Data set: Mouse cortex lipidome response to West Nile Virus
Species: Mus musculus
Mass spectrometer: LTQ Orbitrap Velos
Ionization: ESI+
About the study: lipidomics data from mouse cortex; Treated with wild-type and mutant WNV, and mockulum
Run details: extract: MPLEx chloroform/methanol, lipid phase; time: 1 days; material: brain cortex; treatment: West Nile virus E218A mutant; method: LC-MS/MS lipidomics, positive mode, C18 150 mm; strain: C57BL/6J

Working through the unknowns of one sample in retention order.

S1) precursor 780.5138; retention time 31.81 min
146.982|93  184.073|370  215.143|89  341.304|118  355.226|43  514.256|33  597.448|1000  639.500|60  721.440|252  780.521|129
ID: Ion formula probably C43H75NO9P+.
Annotated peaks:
- 184.073 C5H15NO4P+
- 215.143 C15H19O+
- 341.304 C21H41O3+
- 355.226 C23H31O3+
- 639.500 C41H67O5+
- 721.440 C40H66O9P+ (C3H9N lost)
- 780.521 C43H75NO9P+ (precursor)

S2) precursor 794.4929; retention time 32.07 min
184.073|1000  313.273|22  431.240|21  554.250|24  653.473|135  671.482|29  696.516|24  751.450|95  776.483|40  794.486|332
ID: Ion formula probably C43H73NO10P+.
Annotated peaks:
- 184.073 C5H15NO4P+
- 751.450 C41H68O10P+ (C2H5N lost)
- 776.483 C43H71NO9P+ (H2O lost)
- 794.486 C43H73NO10P+ (precursor)

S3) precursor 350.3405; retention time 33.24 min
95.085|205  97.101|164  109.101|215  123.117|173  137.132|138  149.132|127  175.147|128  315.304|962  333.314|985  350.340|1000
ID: A weak lead: FA 23:2 amide, C23H43NO, [M+H]+.
Annotated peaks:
- 95.085 C7H11+
- 97.101 C7H13+
- 109.101 C8H13+
- 123.117 C9H15+
- 137.132 C10H17+
- 149.132 C11H17+
- 175.147 C13H19+
- 315.304 C23H39+ (H2O + NH3 lost)
- 333.314 C23H41O+ (NH3 lost)
- 350.340 C23H44NO+ (precursor)

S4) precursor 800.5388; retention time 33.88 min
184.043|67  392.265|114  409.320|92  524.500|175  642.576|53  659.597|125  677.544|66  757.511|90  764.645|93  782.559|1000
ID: Ion formula probably C43H79NO10P+. Much of the strong signal is not assigned to this ion.

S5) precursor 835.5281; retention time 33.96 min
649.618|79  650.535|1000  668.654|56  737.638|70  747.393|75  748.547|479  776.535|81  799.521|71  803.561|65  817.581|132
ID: Ion formula probably C48H76NaO10+.

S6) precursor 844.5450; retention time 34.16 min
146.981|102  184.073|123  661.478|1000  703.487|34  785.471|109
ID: Probably PC 38:6;O, C46H80NO9P, as [M+Na]+.
Annotated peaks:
- 146.981 C2H5NaO4P+
- 785.471 C43H71NaO9P+ (C3H9N lost)

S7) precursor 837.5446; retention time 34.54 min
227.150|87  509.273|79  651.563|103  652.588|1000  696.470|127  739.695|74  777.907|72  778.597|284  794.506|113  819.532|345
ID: Ion formula probably C46H79NO10P+. What was isolated is the M+1 isotope of that ion.

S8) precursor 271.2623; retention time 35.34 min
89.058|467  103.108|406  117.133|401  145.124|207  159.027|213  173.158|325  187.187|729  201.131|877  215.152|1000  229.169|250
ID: Ion formula probably C17H35O2+. Much of the strong signal is not assigned to this ion.
